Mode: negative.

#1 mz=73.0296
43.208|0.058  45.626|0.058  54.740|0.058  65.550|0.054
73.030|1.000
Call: The ion is C3H5O2-. A better scan would help confirm this. RT = 14.7 min Collision energy 77.

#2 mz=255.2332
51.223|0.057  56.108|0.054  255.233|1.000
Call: The ion is C16H31O2-. A better scan would help confirm this. RT = 14.6 min Collision energy 77.

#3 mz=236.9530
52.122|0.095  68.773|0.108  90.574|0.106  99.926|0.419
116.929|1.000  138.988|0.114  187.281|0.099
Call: Reads as inorganic or metal-containing ion. RT = 14.6 min Collision energy 77.

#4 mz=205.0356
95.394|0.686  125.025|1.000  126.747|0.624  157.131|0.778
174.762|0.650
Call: The ion is C7H9O7-. A better scan would help confirm this. Some main peaks are unassigned, so the spectrum may be mixed. RT = 14.6 min Collision energy 77.

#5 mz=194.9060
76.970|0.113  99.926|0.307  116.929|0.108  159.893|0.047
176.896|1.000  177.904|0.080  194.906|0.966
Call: Reads as inorganic or metal-containing ion. RT = 14.6 min Collision energy 77.

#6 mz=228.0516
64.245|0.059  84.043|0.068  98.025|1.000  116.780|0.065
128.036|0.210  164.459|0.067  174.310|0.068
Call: Ion C9H10NO6-, likely [M-H]- of C9H11NO6; structure open. RT = 14.7 min Collision energy 77.
Peak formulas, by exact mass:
128.036 C5H6NO3- (loss of C4H4O3)
98.025 C4H4NO2- (loss of C5H6O4)
Candidates, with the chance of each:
14% 2-(2,5-dioxopyrrolidin-1-yl)pentanedioic acid, O=C(O)CCC(C(=O)O)N1C(=O)CCC1=O as [M-H]-
4% CC(=O)NC1=CC(O)C2OC2C1=O as [M+HCOO]-
4% O=C(O)OC1CCOC1N1C(=O)CCC1=O as [M-H]-
78% something else

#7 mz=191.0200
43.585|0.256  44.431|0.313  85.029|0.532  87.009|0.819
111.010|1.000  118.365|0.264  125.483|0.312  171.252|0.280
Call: Likely Citric acid, O=C(O)CC(O)(CC(=O)O)C(=O)O or a close isomer (C6H8O7, [M-H]-). Class: Carboxylic acids and derivatives. RT = 14.7 min Collision energy 77.
Peak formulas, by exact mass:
111.010 C5H3O3- (loss of CH4O4)
87.009 C3H3O3- (loss of C3H4O4)
85.029 C4H5O2- (loss of C2H2O5)
Candidates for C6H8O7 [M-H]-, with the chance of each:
44% Citric acid, O=C(O)CC(O)(CC(=O)O)C(=O)O
56% something else

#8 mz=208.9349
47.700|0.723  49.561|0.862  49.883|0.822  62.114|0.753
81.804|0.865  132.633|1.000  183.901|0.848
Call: Tentative composition C2H6ClO5S2-. Another ion of the same compound would help confirm this. Some main peaks are unassigned, so the spectrum may be mixed. RT = 14.6 min Collision energy 77.

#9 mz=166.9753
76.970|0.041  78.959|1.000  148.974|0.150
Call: Ion C3H4O6P-, likely [M-H]- of C3H5O6P; structure open. RT = 14.6 min Collision energy 77.
Peak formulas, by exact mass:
78.959 O3P- (loss of C3H4O3)
Candidates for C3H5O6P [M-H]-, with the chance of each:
21% Phosphoenolpyruvate, C=C(OP(=O)(O)O)C(=O)O
5% phosphono prop-2-eneperoxoate, C=CC(=O)OOP(=O)(O)O
5% phosphono 2-oxopropanoate, CC(=O)C(=O)OP(=O)(O)O
69% something else

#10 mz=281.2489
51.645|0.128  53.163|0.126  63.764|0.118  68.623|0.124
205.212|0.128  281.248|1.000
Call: The ion is C18H33O2-. A better scan would help confirm this. RT = 14.6 min Collision energy 77.

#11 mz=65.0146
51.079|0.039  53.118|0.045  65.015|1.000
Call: Tentative composition C3HN2-. A better scan would help confirm this. RT = 14.7 min Collision energy 77.

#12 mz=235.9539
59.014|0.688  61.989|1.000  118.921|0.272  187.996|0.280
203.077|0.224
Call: Reads as inorganic or metal-containing ion. A better scan would help confirm this. RT = 14.6 min Collision energy 77.

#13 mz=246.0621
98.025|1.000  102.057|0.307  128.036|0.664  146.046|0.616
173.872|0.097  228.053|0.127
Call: Likely N(2)-Succinylglutamate, O=C(O)CCC(=O)NC(CCC(=O)O)C(=O)O (C9H13NO7, [M-H]-). Class: Carboxylic acids and derivatives. RT = 14.6 min Collision energy 77.
Peak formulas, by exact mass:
146.046 C5H8NO4- (piece *NC(CCC(=O)O)C(=O)O)
128.036 C5H6NO3- (loss of C4H6O4)
102.057 C4H8NO2- (loss of C5H4O5)
98.025 C4H4NO2- (loss of C5H8O5)
Candidates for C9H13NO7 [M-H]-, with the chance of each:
71% N(2)-Succinylglutamate, O=C(O)CCC(=O)NC(CCC(=O)O)C(=O)O
29% something else

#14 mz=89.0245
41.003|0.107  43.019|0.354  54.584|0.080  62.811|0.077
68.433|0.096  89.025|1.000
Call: The ion is C3H5O3-. RT = 14.7 min Collision energy 77.
Peak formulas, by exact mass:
89.025 precursor
43.019 C2H3O- (loss of CH2O2)
41.003 C2HO- (loss of CH4O2)

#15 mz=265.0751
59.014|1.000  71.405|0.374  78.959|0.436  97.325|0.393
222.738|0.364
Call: Tentative composition C10H17O6S-. A better scan would help confirm this. Some main peaks are unassigned, so the spectrum may be mixed. RT = 14.6 min Collision energy 77.

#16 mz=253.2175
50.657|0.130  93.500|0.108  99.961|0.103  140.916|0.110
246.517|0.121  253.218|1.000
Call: Tentative composition C16H29O2-. A better scan would help confirm this. RT = 14.6 min Collision energy 77.

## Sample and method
Mass spectrometer: Thermo Orbitrap Exploris 240
Run type: pooled QC
This injection: material: Bacterial cells
Project: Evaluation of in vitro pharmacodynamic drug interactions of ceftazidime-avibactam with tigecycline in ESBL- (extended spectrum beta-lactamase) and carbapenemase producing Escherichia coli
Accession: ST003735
